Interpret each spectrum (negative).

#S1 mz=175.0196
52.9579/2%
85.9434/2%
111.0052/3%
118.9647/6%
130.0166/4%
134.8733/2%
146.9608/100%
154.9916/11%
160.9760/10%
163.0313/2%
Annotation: Likely inorganic or metal-containing ion. It comes off at 995 s. Collision energy 30.

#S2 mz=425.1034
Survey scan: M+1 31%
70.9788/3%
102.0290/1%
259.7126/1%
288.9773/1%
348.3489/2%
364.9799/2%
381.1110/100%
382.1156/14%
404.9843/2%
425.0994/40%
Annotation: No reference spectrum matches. Candidate ion formulas, none certain: C26H17O6- (42% of fragment height); C23H18FO7- (46% of fragment height). The first would be C26H18O6 as [M-H]-. Neutral losses: CO2 to 381.1110. It comes off at 989 s. Collision energy 30.

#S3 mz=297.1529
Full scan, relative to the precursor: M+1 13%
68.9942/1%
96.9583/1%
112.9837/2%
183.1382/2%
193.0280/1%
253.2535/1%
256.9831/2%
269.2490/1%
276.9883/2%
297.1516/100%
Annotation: Tentative composition C16H25O3S-. A better scan would help confirm this. It comes off at 994 s. Collision energy 30.

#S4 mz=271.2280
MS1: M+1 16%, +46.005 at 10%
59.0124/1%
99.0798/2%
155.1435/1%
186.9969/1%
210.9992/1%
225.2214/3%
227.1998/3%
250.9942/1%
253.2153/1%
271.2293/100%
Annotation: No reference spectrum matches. Formula: undetermined. Neutral losses: H2O to 253.2153, CH2O2 to 225.2214. It comes off at 988 s. Collision energy 30.

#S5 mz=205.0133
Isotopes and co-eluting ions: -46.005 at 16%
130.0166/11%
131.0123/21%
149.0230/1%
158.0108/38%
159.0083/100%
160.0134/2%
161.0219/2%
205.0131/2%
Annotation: Tentative composition C10H5O5-. Another ion of the same compound would help confirm this. It comes off at 986 s. Collision energy 30.

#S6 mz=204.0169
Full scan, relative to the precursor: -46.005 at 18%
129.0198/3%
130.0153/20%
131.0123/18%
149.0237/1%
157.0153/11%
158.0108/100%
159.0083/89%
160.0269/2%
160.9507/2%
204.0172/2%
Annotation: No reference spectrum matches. Formula: undetermined. Neutral losses: CH2O2 to 158.0108, C2H2O3 to 130.0153. It comes off at 981 s. Collision energy 30.

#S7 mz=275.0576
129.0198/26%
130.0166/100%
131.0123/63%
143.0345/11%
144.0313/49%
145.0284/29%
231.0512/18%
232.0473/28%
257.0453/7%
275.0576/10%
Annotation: Probably not a sample metabolite as such: nickel adduct ion, NiC12H15N3O-. It comes off at 990 s. Collision energy 30.

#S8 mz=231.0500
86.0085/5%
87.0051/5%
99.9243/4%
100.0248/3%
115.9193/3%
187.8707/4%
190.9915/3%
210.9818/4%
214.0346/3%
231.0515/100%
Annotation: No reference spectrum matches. Formula: undetermined. It comes off at 986 s. Collision energy 30.

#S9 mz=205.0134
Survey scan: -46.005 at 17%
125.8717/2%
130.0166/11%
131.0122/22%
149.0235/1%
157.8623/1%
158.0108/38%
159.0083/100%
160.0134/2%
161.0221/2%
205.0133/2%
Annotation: Tentative composition C10H5O5-. Another ion of the same compound would help confirm this. It comes off at 996 s. Collision energy 30.

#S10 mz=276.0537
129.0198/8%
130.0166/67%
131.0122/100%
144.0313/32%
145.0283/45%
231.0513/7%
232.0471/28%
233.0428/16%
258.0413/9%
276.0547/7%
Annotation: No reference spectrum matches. Candidate ion formulas, none certain: C13H11ClN3O2- (55% of fragment height). It comes off at 990 s. Collision energy 30.

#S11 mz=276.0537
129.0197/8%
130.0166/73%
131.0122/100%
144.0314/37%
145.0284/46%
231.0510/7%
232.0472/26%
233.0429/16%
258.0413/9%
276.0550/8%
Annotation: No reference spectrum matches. Candidate ion formulas, none certain: C13H11ClN3O2- (55% of fragment height). It comes off at 979 s. Collision energy 30.

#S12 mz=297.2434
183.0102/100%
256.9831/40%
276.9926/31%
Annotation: C18H33O3-; most likely C18H34O3 as [M-H]-. No structure assigned. It comes off at 998 s. Collision energy 30.

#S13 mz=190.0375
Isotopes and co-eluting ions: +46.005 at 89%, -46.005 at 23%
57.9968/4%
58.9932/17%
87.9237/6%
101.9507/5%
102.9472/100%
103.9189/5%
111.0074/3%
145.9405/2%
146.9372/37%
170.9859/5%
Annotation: Likely inorganic or metal-containing ion. It comes off at 987 s. Collision energy 30.

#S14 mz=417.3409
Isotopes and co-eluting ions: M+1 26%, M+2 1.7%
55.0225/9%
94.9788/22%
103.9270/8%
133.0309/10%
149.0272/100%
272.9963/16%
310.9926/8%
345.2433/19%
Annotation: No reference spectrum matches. Candidate ion formulas, none certain: C24H49O3S- (41% of fragment height). It comes off at 999 s. Collision energy 30.

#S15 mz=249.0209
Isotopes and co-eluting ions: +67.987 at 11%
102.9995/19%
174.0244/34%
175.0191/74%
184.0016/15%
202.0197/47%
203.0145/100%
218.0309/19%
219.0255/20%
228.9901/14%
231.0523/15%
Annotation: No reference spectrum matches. Formula: undetermined. Neutral losses: CH2O2 to 203.0145, C2H2O3 to 175.0191. It comes off at 993 s. Collision energy 30.

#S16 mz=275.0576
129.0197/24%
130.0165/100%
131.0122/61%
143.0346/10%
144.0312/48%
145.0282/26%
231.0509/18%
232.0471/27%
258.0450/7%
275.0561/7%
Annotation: Probably not a sample metabolite as such: nickel adduct ion, NiC12H15N3O-. It comes off at 1001 s. Collision energy 30.

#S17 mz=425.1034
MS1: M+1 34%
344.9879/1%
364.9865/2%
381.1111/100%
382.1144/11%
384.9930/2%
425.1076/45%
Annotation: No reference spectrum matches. Candidate ion formulas, none certain: C26H17O6- (58% of fragment height); C23H18FO7- (58% of fragment height). The first would be C26H18O6 as [M-H]-. Neutral losses: CO2 to 381.1111. It comes off at 999 s. Collision energy 30.

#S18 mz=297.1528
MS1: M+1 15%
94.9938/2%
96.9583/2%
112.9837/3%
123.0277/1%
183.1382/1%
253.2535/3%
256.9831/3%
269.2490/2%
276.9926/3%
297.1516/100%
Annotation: Tentative composition C16H25O3S-. A better scan would help confirm this. It comes off at 983 s. Collision energy 30.

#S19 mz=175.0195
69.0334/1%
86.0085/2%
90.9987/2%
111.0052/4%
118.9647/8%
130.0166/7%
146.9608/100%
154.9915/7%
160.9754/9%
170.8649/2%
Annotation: Likely inorganic or metal-containing ion. It comes off at 984 s. Collision energy 30.

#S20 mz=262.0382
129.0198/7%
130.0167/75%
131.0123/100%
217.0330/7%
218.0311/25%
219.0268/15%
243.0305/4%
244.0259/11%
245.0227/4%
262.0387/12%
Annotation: Likely metal adduct ion. It comes off at 998 s. Collision energy 30.

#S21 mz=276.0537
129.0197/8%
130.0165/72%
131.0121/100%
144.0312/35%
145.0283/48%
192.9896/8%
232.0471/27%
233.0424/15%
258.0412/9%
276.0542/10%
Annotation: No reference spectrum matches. Candidate ion formulas, none certain: C13H11ClN3O2- (57% of fragment height). It comes off at 1000 s. Collision energy 30.

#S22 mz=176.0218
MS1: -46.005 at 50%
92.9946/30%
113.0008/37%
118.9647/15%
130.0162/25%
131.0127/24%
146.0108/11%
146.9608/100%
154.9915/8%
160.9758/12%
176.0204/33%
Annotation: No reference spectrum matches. Formula: undetermined. Neutral losses: CH2O to 146.0108, CH2O2 to 130.0162. It comes off at 991 s. Collision energy 30.

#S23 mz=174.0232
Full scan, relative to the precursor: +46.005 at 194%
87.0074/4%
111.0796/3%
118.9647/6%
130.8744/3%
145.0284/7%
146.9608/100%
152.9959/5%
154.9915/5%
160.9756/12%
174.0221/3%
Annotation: Likely inorganic or metal-containing ion. It comes off at 983 s. Collision energy 30.

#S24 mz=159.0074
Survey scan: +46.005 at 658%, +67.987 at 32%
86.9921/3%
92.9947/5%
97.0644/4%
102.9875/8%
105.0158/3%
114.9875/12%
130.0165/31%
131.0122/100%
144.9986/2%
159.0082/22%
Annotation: C9H3O3-; most likely C9H4O3 as [M-H]-. No structure assigned. It comes off at 1000 s. Collision energy 30.

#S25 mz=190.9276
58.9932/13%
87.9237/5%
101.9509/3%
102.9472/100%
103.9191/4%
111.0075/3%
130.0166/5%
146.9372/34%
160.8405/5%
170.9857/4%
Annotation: Likely inorganic or metal-containing ion. It comes off at 984 s. Collision energy 30.

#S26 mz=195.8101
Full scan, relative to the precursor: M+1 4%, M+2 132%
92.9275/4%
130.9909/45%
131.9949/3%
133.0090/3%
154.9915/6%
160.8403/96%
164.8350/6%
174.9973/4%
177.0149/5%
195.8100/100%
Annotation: Likely inorganic or metal-containing ion. A better scan would help confirm this. It comes off at 986 s. Collision energy 30.

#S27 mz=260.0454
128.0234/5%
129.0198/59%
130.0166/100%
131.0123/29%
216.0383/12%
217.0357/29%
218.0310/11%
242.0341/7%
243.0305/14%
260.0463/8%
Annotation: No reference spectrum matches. Formula: undetermined. It comes off at 991 s. Collision energy 30.

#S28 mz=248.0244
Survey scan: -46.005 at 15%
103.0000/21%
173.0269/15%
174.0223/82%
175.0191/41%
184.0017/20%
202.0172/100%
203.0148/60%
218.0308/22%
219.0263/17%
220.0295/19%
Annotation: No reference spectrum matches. Formula: undetermined. Neutral losses: CH2O2 to 202.0172, C2H2O3 to 174.0223. It comes off at 993 s. Collision energy 30.

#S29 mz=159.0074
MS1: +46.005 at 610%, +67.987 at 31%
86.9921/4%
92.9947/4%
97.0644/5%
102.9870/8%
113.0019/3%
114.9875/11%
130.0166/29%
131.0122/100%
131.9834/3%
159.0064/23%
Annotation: C9H3O3-; most likely C9H4O3 as [M-H]-. No structure assigned. It comes off at 990 s. Collision energy 30.

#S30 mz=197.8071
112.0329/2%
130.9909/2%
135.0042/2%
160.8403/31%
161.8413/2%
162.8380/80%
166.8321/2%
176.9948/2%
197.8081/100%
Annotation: Likely inorganic or metal-containing ion. A better scan would help confirm this. It comes off at 989 s. Collision energy 30.

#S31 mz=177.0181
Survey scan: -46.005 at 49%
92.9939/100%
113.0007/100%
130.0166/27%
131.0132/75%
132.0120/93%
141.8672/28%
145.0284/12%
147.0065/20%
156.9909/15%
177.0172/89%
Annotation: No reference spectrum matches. Formula: undetermined. Neutral losses: CH2O to 147.0065, CH2O2 + H2O to 113.0007. It comes off at 989 s. Collision energy 30.

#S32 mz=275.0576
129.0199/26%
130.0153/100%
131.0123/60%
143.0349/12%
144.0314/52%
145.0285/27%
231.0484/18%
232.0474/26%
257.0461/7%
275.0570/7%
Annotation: Probably not a sample metabolite as such: nickel adduct ion, NiC12H15N3O-. It comes off at 979 s. Collision energy 30.

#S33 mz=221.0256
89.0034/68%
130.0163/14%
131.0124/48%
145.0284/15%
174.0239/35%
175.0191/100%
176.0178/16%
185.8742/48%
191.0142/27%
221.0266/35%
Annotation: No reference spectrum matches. Formula: undetermined. Neutral losses: CH2O to 191.0142, CH2O2 to 175.0191. It comes off at 986 s. Collision energy 30.

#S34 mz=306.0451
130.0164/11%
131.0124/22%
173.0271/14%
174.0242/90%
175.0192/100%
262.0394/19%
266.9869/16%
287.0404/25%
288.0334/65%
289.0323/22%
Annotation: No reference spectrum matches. Formula: undetermined. Neutral losses: H2O to 288.0334. It comes off at 994 s. Collision energy 30.

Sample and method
Source: Homo sapiens
Instrument: Agilent 6545 QTOF
Preparation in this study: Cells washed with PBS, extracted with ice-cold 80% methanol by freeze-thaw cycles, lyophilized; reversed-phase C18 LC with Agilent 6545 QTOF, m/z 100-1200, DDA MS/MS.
Material: breast cancer cells
Genotype: KDM2B knockdown (shKDM2B)
Extract: 80% methanol
Strain: MDA-MB-231
Sample: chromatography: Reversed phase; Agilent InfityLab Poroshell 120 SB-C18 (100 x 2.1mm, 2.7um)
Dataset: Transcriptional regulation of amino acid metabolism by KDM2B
